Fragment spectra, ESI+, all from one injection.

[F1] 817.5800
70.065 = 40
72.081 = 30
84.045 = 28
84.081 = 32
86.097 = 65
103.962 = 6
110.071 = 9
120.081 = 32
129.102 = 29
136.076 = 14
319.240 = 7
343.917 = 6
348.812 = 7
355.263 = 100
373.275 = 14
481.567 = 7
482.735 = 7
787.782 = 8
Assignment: Low-mass fragments fit 136.076 C8H10NO+, 120.081 C8H10N+, 86.097 C5H12N+, 84.081 C5H10N+, 84.045 C4H6NO+, 72.081 C4H10N+, 70.065 C4H8N+. Often a marker: 120.081 (phenylalanine immonium), 86.097 (leucine or isoleucine immonium), 84.081 (lysine or pipecolate immonium); isomers are possible. Formula: undetermined. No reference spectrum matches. RT 5.5 min.

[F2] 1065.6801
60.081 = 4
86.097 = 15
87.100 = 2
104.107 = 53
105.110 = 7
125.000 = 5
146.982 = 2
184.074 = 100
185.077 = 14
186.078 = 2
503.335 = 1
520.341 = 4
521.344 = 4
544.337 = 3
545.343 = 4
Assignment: Tentatively the lipid LPC 18:1 (C26H52NO7P, [2M+Na]+). This ion alone may not settle the call. Estimated probability 0.66. RT 6.0 min.
Peak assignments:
- 86.097 C5H12N+
- 104.107 C5H14NO+

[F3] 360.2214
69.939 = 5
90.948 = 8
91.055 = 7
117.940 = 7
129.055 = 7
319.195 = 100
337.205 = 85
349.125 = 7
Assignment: Low-mass fragments fit 129.055 C6H9O3+, 91.055 C7H7+. Formula: undetermined. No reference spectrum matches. RT 7.8 min.

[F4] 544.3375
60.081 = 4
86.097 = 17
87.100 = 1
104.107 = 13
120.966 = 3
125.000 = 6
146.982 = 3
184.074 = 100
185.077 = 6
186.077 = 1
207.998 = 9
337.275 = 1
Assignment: Tentatively the lipid LPC 20:4 (C28H50NO7P, [M+H]+). Estimated probability 0.60. RT 5.8 min.
Peak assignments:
- 86.097 C5H12N+
- 104.107 C5H14NO+
- 125.000 C2H6O4P+
- 184.074 C5H15NO4P+

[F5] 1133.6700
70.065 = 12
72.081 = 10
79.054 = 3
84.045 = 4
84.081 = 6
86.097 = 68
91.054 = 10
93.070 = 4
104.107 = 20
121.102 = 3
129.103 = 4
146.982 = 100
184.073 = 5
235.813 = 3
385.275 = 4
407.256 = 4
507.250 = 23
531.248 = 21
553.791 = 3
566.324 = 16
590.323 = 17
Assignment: Low-mass fragments fit 104.107 C5H14NO+, 91.054 C7H7+, 86.097 C5H12N+, 84.081 C5H10N+, 72.081 C4H10N+, 70.065 C4H8N+. Often a marker: 104.107 (choline); isomers are possible. Formula: undetermined. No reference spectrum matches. RT 5.9 min.

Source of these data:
Species: Mus musculus
Acquired on: Q Exactive
Method: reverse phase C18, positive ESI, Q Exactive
Material: jejunum
Extract: methanol-water (1:1)
Dataset: ABX 3D Mouse Plates 1-16
Accession: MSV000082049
